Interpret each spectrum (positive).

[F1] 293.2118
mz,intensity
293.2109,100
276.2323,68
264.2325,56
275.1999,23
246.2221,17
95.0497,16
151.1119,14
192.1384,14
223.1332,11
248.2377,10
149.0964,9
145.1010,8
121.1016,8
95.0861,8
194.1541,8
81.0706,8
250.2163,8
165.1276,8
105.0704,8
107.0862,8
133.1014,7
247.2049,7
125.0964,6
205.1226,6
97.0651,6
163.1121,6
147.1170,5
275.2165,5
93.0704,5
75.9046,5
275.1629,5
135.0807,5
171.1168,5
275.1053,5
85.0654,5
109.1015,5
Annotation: Fragments with one fitting formula: 165.1276 C11H17O+, 163.1121 C11H15O+, 151.1119 C10H15O+, 149.0964 C10H13O+, 147.1170 C11H15+, 145.1010 C11H13+, 135.0807 C9H11O+, 133.1014 C10H13+, 125.0964 C8H13O+, 121.1016 C9H13+, 109.1015 C8H13+, 107.0862 C8H11+, 105.0704 C8H9+, 97.0651 C6H9O+, 95.0861 C7H11+, 95.0497 C6H7O+, 93.0704 C7H9+, 85.0654 C5H9O+, 81.0706 C6H9+. Elutes at 525 s.

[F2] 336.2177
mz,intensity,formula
336.2167,100,C19H30NO4+ precursor
192.1749,26,C13H22N+
145.0497,22,C6H9O4+
318.2064,3,C19H28NO3+ (H2O lost)
206.1906,3,C14H24N+
304.1908,3,C18H26NO3+ (CH4O lost)
85.0289,2,C4H5O2+
318.1693,2,
303.3335,2,
300.1589,2,
113.0235,1,C5H5O3+
318.2428,1,
95.0133,1,C5H3O2+
127.0392,1,
220.0952,1,
318.1324,1,
194.1534,1,
99.0444,1,
217.9752,1,
225.2326,1,
265.9219,1,
53.0829,1,
Annotation: Ion formula probably C19H30NO4+. Elutes at 525 s.

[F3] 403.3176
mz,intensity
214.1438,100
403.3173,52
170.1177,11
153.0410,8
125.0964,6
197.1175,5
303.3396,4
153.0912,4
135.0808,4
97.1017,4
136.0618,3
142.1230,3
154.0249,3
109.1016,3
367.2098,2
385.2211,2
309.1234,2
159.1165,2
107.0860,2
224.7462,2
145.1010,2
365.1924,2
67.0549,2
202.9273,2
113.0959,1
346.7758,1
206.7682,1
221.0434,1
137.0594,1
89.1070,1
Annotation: Fragments with one fitting formula: 170.1177 C9H16NO2+, 125.0964 C8H13O+. Elutes at 527 s.

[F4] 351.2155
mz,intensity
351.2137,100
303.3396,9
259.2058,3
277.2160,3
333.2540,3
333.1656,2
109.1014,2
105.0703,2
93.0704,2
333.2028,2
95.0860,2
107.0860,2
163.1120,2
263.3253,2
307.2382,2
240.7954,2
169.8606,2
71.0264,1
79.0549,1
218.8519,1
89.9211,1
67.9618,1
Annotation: Losses from the precursor: C2H2O3 to 277.2160. Fragments with one fitting formula: 163.1120 C11H15O+, 109.1014 C8H13+, 107.0860 C8H11+, 105.0703 C8H9+, 95.0860 C7H11+, 93.0704 C7H9+, 79.0549 C6H7+. Elutes at 529 s.

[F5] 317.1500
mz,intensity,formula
257.1287,100,C15H17N2O2+ (C2H4O2 lost)
285.1236,18,C16H17N2O3+ (CH4O lost)
317.1513,16,C17H21N2O4+ precursor
229.1338,11,C14H17N2O+ (C3H4O3 lost)
212.1071,2,
243.1131,1,
240.1022,1,
302.0417,1,
Annotation: Likely formula C17H20N2O4 ([M+H]+, ion C17H21N2O4+). Elutes at 531 s.

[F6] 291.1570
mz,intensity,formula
291.1567,100,C15H24NaO4+ precursor
205.1222,9,C13H17O2+ (C2H7NaO2 lost)
273.1848,8,
135.0805,2,C9H11O+
149.0961,2,C10H13O+
145.1011,2,C11H13+
131.0858,2,C10H11+
93.0704,2,C7H9+
147.0805,2,C10H11O+
109.0649,1,C7H9O+
175.1118,1,C12H15O+
81.0705,1,C6H9+
163.1118,1,C11H15O+
133.1013,1,C10H13+
161.0960,1,C11H13O+
119.0859,1,C9H11+
95.0860,1,C7H11+
121.1015,1,C9H13+
147.1170,1,C11H15+
123.0807,1,C8H11O+
83.0861,1,C6H11+
255.1740,1,
105.0704,1,C8H9+
193.1223,1,C12H17O2+ (C3H7NaO2 lost)
231.1381,1,C15H19O2+ (H5NaO2 lost)
171.1172,1,C13H15+
185.1325,1,C14H17+
69.0706,1,C5H9+
157.1016,1,C12H13+
187.1114,1,C13H15O+
83.0496,1,C5H7O+
91.0548,1,C7H7+
159.1174,1,C12H15+
273.1474,1,C15H22NaO3+ (H2O lost)
101.0602,1,C5H9O2+
233.1527,1,C13H22NaO2+ (C2H2O2 lost)
Annotation: Ion formula probably C15H24NaO4+. Elutes at 538 s.

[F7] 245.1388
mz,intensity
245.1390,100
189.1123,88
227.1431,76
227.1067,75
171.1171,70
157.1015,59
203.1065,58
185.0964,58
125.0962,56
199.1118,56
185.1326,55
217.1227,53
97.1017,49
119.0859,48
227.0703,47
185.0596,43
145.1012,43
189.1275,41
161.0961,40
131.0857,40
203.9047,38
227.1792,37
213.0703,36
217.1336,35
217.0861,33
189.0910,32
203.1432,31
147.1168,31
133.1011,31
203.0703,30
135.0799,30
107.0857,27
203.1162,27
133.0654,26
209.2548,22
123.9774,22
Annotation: Fragments with one fitting formula: 125.0962 C8H13O+, 107.0857 C8H11+, 97.1017 C7H13+. Elutes at 539 s.

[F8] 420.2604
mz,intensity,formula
152.0567,100,C5H6N5O+
420.2593,47,C21H34N5O4+ precursor
402.2493,13,
108.0812,7,C7H10N+
124.0396,4,C6H6NO2+
303.3456,4,
85.1016,3,
303.3294,3,
223.0640,3,
97.1020,2,
325.3515,2,
113.0964,2,
104.1075,2,
207.8391,2,
81.9288,2,
157.9968,2,
86.0842,2,
90.9962,2,
131.0412,2,
251.1584,2,
Annotation: Likely formula C21H33N5O4 ([M+H]+, ion C21H34N5O4+). Class: Imidazopyrimidines. Elutes at 556 s.
Possible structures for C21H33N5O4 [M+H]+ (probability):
  O=C(O)CCCCCCCCCCCCCCC(=O)Nc1nc2[nH]cnc2c(=O)[nH]1 (in silico) 23%
  other 77%

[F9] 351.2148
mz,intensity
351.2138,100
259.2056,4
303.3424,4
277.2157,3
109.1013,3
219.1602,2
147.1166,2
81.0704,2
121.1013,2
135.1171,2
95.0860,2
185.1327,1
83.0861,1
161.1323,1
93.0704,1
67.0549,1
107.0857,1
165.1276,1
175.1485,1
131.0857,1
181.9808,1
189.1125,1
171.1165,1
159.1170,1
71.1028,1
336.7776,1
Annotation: Losses from the precursor: C2H2O3 to 277.2157. Fragments with one fitting formula: 165.1276 C11H17O+, 161.1323 C12H17+, 159.1170 C12H15+, 147.1166 C11H15+, 135.1171 C10H15+, 131.0857 C10H11+, 121.1013 C9H13+, 109.1013 C8H13+, 107.0857 C8H11+, 95.0860 C7H11+, 93.0704 C7H9+, 83.0861 C6H11+, 81.0704 C6H9+, 67.0549 C5H7+. Elutes at 557 s.

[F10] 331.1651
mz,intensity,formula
331.1662,100,C18H23N2O4+ precursor
299.1391,10,C17H19N2O3+ (CH4O lost)
261.1234,9,C14H17N2O3+ (C4H6O lost)
303.1704,6,C17H23N2O3+ (CO lost)
254.1176,2,C16H16NO2+ (C2H7NO2 lost)
271.1448,2,C16H19N2O2+ (C2H4O2 lost)
212.1069,2,C14H14NO+
229.0967,2,C13H13N2O2+
281.1281,2,C17H17N2O2+ (CH6O2 lost)
282.1119,1,
109.0651,1,C7H9O+
286.1438,1,C17H20NO3+ (CH3NO lost)
257.1288,1,C15H17N2O2+ (C3H6O2 lost)
229.1338,1,C14H17N2O+
303.3444,1,
256.1335,1,C16H18NO2+ (C2H5NO2 lost)
274.1310,1,
243.1132,1,C14H15N2O2+ (C4H8O2 lost)
Annotation: Likely formula C18H22N2O4 ([M+H]+, ion C18H23N2O4+). Elutes at 566 s.
Possible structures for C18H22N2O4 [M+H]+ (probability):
  CCC1=C(C)C(=Cc2[nH]c(C=O)c(CCC(=O)OC)c2C)NC1=O 6%
  CCC1=C(C)C(=O)NC1=Cc1[nH]c(C=O)c(CCC(=O)OC)c1C 5%
  other 89%

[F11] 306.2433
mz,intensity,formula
306.2430,100,C19H32NO2+ precursor
288.2323,17,C19H30NO+ (H2O lost)
288.1959,5,
288.1592,2,
260.2013,1,C17H26NO+ (C2H6O lost)
220.1696,1,C14H22NO+ (C5H10O lost)
303.3296,1,
303.3496,1,
206.1541,1,C13H20NO+
176.1069,1,C11H14NO+
260.2369,1,
274.1429,1,
274.1792,1,
246.1124,1,
278.1764,1,
Annotation: Ion formula probably C19H32NO2+. Elutes at 570 s.

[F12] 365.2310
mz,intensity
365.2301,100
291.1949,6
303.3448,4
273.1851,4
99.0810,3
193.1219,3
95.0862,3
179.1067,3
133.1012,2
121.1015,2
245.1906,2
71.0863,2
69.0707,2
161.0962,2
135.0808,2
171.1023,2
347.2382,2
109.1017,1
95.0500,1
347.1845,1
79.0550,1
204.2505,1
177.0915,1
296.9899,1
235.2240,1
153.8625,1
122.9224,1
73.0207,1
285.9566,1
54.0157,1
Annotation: Fragments with one fitting formula: 171.1023 C9H15O3+, 135.0808 C9H11O+, 133.1012 C10H13+, 121.1015 C9H13+, 109.1017 C8H13+, 99.0810 C6H11O+, 95.0862 C7H11+. Elutes at 590 s.

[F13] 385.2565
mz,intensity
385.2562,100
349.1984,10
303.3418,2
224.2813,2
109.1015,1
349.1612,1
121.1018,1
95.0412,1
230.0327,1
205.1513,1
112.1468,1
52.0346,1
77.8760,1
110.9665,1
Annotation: Fragments with one fitting formula: 121.1018 C9H13+, 109.1015 C8H13+. Elutes at 591 s.

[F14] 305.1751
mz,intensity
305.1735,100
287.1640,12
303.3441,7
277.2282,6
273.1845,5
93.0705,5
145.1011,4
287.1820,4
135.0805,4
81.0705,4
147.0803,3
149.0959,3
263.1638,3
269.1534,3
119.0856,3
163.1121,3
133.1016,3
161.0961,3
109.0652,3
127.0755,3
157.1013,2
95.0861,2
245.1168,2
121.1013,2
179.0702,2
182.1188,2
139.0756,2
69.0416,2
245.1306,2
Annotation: Losses from the precursor: 2 H2O to 269.1534. Fragments with one fitting formula: 163.1121 C11H15O+, 161.0961 C11H13O+, 157.1013 C12H13+, 149.0959 C10H13O+, 147.0803 C10H11O+, 145.1011 C11H13+, 135.0805 C9H11O+, 133.1016 C10H13+, 127.0755 C7H11O2+, 121.1013 C9H13+, 119.0856 C9H11+, 109.0652 C7H9O+, 95.0861 C7H11+, 93.0705 C7H9+, 81.0705 C6H9+. Elutes at 605 s.

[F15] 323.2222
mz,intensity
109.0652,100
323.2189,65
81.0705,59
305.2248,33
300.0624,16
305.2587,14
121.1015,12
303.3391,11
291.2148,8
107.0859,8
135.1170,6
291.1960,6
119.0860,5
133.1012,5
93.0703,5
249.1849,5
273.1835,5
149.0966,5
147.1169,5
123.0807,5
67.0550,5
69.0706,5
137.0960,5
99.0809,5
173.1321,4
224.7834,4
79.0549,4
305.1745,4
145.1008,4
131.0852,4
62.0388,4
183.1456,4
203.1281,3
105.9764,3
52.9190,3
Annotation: Fragments with one fitting formula: 135.1170 C10H15+, 133.1012 C10H13+, 121.1015 C9H13+, 119.0860 C9H11+, 109.0652 C7H9O+, 107.0859 C8H11+, 93.0703 C7H9+, 81.0705 C6H9+. Elutes at 608 s.

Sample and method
Listed for the study as a whole: Synechococcus, environmental samples
Instrument: Orbitrap QExactive HF
Preparation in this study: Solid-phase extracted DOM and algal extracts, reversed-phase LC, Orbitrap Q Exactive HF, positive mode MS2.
Run details: material: algal extract
Project: DOM Interlab-LCMS 2021 - lab15
